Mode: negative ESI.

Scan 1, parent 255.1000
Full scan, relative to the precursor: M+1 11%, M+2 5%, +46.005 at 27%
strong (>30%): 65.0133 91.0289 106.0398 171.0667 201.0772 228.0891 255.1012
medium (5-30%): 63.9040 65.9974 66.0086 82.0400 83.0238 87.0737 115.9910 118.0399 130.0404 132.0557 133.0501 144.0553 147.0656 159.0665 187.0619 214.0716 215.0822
Precursor loses HCN to 228.0891. Fragments with one fitting formula: 171.0667 C9H7N4-, 147.0656 C6H11O4-, 133.0501 C5H9O4-, 132.0557 C7H6N3-, 130.0404 C7H4N3-. RT 10.8 min.

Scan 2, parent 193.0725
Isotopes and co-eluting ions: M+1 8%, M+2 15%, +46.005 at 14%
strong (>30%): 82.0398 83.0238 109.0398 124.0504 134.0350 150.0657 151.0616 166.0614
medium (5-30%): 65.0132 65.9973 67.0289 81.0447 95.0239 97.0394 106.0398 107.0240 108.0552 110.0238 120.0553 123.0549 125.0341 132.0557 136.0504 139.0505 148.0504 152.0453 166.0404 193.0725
Precursor loses HCN to 166.0614, C2H2O to 151.0616, HNCO to 150.0657, CH3NO to 148.0504. Fragments with one fitting formula: 151.0616 C6H7N4O-, 139.0505 C6H7N2O2-, 134.0350 C6H4N3O-. RT 10.8 min.

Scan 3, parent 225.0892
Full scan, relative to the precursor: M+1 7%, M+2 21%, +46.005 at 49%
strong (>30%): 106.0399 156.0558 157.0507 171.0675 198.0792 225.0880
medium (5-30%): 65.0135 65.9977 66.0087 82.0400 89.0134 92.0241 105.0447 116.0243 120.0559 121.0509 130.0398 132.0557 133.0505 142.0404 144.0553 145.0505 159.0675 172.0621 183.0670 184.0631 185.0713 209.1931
Best ion formula, uncertain: C11H9N6-. RT 10.8 min.
Annotated peaks: 225.0880 = precursor | 184.0631 = C9H6N5- loss of C2H3N | 183.0670 = C10H7N4- loss of CH2N2 | 172.0621 = C8H6N5- loss of C3H3N | 171.0675 = C9H7N4- loss of C2H2N2 | 159.0675 = C8H7N4- loss of C3H2N2 | 157.0507 = C8H5N4- loss of C3H4N2 | 156.0558 = C9H6N3- loss of C2H3N3 | 145.0505 = C7H5N4- loss of C4H4N2 | 144.0553 = C8H6N3- loss of C3H3N3 | 133.0505 = C6H5N4- loss of C5H4N2 | 132.0557 = C7H6N3- loss of C4H3N3 | 130.0398 = C7H4N3- loss of C4H5N3 | 121.0509 = C5H5N4- | 120.0559 = C6H6N3- | 106.0399 = C5H4N3- | 105.0447 = C6H5N2- | 92.0241 = C4H2N3- | 82.0400 = C3H4N3- | 65.0135 = C3HN2-

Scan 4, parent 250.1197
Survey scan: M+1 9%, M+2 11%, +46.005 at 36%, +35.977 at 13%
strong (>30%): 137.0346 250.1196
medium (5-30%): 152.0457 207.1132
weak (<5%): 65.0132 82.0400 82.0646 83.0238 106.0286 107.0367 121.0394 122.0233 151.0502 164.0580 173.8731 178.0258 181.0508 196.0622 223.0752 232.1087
C12H16N3O3-; most likely C12H17N3O3 as [M-H]-. No structure assigned. Class: Benzene and substituted derivatives. RT 10.9 min.
Possible structures for C12H17N3O3 [M-H]- (probability): CCCCCC(=O)NNc1ccc([N+](=O)[O-])cc1 (in silico) (0.17) | not listed (0.83)
Annotated peaks: 250.1196 = precursor | 207.1132 = C11H15N2O2- loss of HNCO | 152.0457 = C6H6N3O2- loss of C6H10O | 151.0502 = C7H7N2O2- loss of C5H9NO | 137.0346 = C6H5N2O2- | 83.0238 = C3H3N2O-

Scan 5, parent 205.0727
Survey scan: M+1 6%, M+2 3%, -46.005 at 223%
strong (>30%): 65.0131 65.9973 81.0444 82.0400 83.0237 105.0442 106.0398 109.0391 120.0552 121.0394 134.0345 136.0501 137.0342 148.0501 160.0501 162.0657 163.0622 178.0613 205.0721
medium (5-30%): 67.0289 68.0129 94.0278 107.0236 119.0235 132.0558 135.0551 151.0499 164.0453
Best ion formula, uncertain: C9H9N4O2-. May be an in-source fragment. RT 10.9 min.
Annotated peaks: 205.0721 = precursor | 178.0613 = C8H8N3O2- loss of HCN | 164.0453 = C7H6N3O2- loss of C2H3N | 163.0622 = C7H7N4O- loss of C2H2O | 160.0501 = C8H6N3O- loss of CH3NO | 151.0499 = C7H7N2O2- loss of C2H2N2 | 148.0501 = C7H6N3O- loss of C2H3NO | 137.0342 = C6H5N2O2- loss of C3H4N2 | 136.0501 = C6H6N3O- loss of C3H3NO | 135.0551 = C7H7N2O- loss of C2H2N2O | 132.0558 = C7H6N3- loss of C2H3NO2 | 121.0394 = C6H5N2O- loss of C3H4N2O | 106.0398 = C5H4N3- loss of C4H5NO2 | 82.0400 = C3H4N3-

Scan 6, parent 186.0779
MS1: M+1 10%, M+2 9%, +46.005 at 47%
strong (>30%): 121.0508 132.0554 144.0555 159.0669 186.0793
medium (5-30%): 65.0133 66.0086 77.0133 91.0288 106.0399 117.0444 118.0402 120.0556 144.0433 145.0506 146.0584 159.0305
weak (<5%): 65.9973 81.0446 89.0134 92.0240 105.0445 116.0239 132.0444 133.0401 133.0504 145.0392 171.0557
Best ion formula, uncertain: C9H8N5-. This ion alone may not settle the call. RT 10.9 min.
Annotated peaks: 186.0793 = precursor | 159.0669 = C8H7N4- loss of HCN | 145.0506 = C7H5N4- loss of C2H3N | 144.0555 = C8H6N3- loss of CH2N2 | 132.0554 = C7H6N3- loss of C2H2N2 | 121.0508 = C5H5N4- loss of C4H3N | 120.0556 = C6H6N3- loss of C3H2N2 | 118.0402 = C6H4N3- loss of C3H4N2 | 117.0444 = C7H5N2- loss of C2H3N3 | 106.0399 = C5H4N3- loss of C4H4N2 | 105.0445 = C6H5N2- loss of C3H3N3 | 91.0288 = C5H3N2- loss of C4H5N3 | 81.0446 = C4H5N2- | 77.0133 = C4HN2- | 65.0133 = C3HN2-

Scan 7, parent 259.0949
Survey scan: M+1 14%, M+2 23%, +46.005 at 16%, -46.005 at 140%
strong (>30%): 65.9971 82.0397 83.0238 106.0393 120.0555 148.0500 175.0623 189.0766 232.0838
Best ion formula, uncertain: C11H11N6O2-. This ion alone may not settle the call. RT 10.9 min.
Annotated peaks: 232.0838 = C10H10N5O2- loss of HCN | 189.0766 = C9H9N4O- loss of C2H2N2O | 175.0623 = C8H7N4O- loss of C3H4N2O | 120.0555 = C6H6N3-

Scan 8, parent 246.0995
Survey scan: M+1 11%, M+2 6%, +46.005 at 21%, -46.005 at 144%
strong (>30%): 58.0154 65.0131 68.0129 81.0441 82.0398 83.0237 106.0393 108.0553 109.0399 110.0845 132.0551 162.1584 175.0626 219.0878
Best ion formula, uncertain: C11H12N5O2-. This ion alone may not settle the call. RT 10.9 min.

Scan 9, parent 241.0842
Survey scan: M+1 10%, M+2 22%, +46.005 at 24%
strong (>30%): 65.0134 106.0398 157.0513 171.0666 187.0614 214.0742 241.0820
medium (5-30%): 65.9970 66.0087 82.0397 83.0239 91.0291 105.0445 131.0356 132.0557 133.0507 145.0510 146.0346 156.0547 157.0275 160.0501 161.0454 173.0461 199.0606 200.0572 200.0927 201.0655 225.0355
Best ion formula, uncertain: C11H9N6O-. RT 11.0 min.
Annotated peaks: 241.0820 = precursor | 201.0655 = C9H7N5O-• | 200.0572 = C9H6N5O- loss of C2H3N | 187.0614 = C9H7N4O- loss of C2H2N2 | 173.0461 = C8H5N4O- loss of C3H4N2 | 171.0666 = C9H7N4- loss of C2H2N2O | 161.0454 = C7H5N4O- loss of C4H4N2 | 157.0513 = C8H5N4- loss of C3H4N2O | 146.0346 = C7H4N3O- loss of C4H5N3 | 145.0510 = C7H5N4- loss of C4H4N2O | 133.0507 = C6H5N4- | 132.0557 = C7H6N3- | 106.0398 = C5H4N3- | 105.0445 = C6H5N2- | 91.0291 = C5H3N2- | 83.0239 = C3H3N2O- | 65.0134 = C3HN2-

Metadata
Species: Homo sapiens
Acquired on: Thermo Q Exactive HF hybrid Orbitrap
Sample metadata: method: reversed phase C18, negative mode, targeted PRM, derivatized SCFA; clinical group: no peanut allergy; material: stool; time: infancy; treatment: control_infant; chromatography: Reversed phase; Acquity BEH C18 (150 x 2mm, 1.7um)
Project: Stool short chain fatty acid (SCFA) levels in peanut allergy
